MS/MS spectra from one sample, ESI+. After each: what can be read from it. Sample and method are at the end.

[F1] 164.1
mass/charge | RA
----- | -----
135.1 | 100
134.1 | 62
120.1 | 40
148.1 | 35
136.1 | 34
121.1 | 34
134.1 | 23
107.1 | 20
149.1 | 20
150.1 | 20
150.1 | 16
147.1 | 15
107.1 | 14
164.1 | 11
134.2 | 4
Composition C11H18N+; not identified further. A better scan would help confirm this. It comes off at 561 s.

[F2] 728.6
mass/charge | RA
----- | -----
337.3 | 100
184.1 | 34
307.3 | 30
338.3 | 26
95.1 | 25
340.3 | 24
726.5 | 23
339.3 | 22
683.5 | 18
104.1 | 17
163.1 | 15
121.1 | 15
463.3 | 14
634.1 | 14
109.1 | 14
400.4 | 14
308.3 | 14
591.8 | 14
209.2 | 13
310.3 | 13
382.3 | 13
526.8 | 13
Best ion formula, uncertain: C41H79NO7P+. A better scan would help confirm this. It comes off at 450 s.

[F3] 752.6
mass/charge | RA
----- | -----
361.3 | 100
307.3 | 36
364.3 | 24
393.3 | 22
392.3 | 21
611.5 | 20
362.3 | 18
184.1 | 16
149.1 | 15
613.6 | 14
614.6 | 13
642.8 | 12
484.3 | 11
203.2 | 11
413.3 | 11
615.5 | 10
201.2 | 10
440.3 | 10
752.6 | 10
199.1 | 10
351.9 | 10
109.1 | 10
Best ion formula, uncertain: C43H79NO7P+. A better scan would help confirm this. It comes off at 562 s.

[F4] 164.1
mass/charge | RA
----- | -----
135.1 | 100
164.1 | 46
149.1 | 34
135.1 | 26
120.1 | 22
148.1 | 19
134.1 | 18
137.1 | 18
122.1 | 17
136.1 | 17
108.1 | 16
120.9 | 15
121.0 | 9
Best ion formula, uncertain: C11H18N+. A better scan would help confirm this. It comes off at 529 s.

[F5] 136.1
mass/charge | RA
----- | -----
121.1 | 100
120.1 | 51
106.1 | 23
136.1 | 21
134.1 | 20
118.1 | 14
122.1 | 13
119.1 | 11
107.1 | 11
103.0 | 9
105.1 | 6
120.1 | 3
Composition C9H14N+; not identified further. It comes off at 542 s.

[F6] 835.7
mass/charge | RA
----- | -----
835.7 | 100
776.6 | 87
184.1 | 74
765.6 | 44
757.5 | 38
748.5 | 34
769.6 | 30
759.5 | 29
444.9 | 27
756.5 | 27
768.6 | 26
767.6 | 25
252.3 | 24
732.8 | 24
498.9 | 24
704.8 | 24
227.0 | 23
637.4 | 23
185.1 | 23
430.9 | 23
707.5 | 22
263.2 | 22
Best ion formula, uncertain: C47H93N2NaO6P+. This ion alone may not settle the call. It comes off at 525 s.

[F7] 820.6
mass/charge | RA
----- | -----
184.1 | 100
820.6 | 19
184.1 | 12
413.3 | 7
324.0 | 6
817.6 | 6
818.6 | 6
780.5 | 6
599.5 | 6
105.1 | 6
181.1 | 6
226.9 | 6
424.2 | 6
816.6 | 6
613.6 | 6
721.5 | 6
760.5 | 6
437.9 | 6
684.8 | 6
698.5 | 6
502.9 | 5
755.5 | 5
Likely the lipid PC O-40:6 (C48H86NO7P, [M+H]+). A better scan would help confirm this. It comes off at 563 s.

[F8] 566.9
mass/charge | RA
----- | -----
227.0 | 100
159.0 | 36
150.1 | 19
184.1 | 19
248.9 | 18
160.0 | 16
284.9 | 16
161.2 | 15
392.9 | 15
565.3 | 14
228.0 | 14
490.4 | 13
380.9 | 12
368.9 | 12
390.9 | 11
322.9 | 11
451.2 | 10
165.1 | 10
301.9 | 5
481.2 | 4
Likely inorganic or metal-containing ion. It comes off at 557 s.

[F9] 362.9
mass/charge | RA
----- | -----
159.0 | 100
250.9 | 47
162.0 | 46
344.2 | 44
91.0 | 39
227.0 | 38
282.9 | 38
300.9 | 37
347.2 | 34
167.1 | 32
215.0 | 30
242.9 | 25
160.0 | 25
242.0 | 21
Likely inorganic or metal-containing ion. It comes off at 558 s.

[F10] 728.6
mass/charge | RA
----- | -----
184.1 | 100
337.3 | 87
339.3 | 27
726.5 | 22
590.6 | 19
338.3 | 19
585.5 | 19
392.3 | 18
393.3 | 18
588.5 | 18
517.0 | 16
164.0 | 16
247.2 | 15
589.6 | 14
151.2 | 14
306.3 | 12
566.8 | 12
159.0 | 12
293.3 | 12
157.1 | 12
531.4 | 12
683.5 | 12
Best ion formula, uncertain: C41H79NO7P+. It comes off at 521 s.

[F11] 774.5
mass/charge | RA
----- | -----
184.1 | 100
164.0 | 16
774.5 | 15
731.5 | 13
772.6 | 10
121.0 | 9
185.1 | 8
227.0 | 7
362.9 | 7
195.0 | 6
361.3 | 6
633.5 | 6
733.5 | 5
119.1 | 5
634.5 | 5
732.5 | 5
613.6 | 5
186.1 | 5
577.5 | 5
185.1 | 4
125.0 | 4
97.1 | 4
Best ion formula, uncertain: C43H78NNaO7P+. This ion alone may not settle the call. It comes off at 558 s.

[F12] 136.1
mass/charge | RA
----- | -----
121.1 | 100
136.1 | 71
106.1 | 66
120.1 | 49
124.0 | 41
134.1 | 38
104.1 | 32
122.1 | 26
Composition C9H14N+; not identified further. A better scan would help confirm this. It comes off at 464 s.

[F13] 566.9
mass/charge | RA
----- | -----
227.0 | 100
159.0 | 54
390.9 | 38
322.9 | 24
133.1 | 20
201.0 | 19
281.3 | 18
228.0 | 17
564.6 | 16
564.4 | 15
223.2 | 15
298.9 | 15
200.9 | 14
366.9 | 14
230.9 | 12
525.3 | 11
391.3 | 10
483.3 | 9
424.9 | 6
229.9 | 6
Likely inorganic or metal-containing ion. It comes off at 560 s.

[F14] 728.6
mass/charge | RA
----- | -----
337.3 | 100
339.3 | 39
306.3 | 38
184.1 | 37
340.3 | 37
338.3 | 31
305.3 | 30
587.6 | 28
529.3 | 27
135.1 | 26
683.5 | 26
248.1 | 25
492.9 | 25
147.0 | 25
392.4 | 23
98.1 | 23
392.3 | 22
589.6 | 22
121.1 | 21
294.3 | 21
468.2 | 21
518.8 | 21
Best ion formula, uncertain: C41H79NO7P+. A better scan would help confirm this. It comes off at 449 s.

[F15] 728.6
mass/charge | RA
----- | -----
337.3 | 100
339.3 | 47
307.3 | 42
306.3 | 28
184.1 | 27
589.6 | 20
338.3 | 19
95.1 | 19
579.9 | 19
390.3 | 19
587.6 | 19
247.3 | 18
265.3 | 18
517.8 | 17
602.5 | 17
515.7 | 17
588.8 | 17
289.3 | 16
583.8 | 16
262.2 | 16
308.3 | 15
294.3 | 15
Best ion formula, uncertain: C41H79NO7P+. A better scan would help confirm this. It comes off at 442 s.

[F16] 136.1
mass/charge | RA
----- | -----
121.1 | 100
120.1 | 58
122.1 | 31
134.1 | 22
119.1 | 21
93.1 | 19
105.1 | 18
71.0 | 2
Composition C9H14N+; not identified further. A better scan would help confirm this. It comes off at 495 s.

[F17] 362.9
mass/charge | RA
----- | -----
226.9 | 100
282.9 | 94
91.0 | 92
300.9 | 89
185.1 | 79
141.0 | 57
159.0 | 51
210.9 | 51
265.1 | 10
Likely inorganic or metal-containing ion. It comes off at 556 s.

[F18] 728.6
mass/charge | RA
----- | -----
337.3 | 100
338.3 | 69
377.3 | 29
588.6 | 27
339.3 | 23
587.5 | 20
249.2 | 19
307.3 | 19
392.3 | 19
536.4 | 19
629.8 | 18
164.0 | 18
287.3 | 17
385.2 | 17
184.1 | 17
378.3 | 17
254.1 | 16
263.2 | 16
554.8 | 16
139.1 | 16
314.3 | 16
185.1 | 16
Best ion formula, uncertain: C41H79NO7P+. A better scan would help confirm this. It comes off at 438 s.

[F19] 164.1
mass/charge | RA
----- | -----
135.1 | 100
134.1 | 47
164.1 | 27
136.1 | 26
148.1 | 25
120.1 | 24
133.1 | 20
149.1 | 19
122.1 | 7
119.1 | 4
Best ion formula, uncertain: C11H18N+. A better scan would help confirm this. It comes off at 519 s.

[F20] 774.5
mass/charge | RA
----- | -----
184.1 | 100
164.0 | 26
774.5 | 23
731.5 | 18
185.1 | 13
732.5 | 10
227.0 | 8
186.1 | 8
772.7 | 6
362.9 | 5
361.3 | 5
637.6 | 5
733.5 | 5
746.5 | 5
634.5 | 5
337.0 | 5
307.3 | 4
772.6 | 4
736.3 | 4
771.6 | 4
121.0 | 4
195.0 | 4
Best ion formula, uncertain: C45H77NO7P+. It comes off at 559 s.

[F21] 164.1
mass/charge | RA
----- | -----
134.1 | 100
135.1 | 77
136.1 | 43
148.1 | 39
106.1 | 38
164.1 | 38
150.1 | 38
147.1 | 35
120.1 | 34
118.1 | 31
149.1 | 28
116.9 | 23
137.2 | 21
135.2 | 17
Best ion formula, uncertain: C11H18N+. A better scan would help confirm this. It comes off at 516 s.

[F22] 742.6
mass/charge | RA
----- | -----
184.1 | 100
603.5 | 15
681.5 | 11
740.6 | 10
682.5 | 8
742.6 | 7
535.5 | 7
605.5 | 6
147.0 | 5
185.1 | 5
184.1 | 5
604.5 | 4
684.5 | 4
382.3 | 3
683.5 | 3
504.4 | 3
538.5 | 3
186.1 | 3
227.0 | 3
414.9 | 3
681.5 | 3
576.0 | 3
Ion C42H81NO7P+, likely [M+H]+ of C42H80NO7P; structure open. Likely class: Glycerophospholipids. It comes off at 535 s.

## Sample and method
Species: Homo sapiens
Acquired on: maXis
Study design: Longitudinal sputum samples from cystic fibrosis patients were profiled by untargeted LC-MS/MS to see how the sputum metabolome changes through pulmonary exacerbation, treatment and stable periods. The design also examines patient-to-patient variation, including one patient followed over several exacerbations.
Method: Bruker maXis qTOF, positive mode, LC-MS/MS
Clinical group: cystic fibrosis
Extract: ethyl acetate then methanol
Material: sputum
Title: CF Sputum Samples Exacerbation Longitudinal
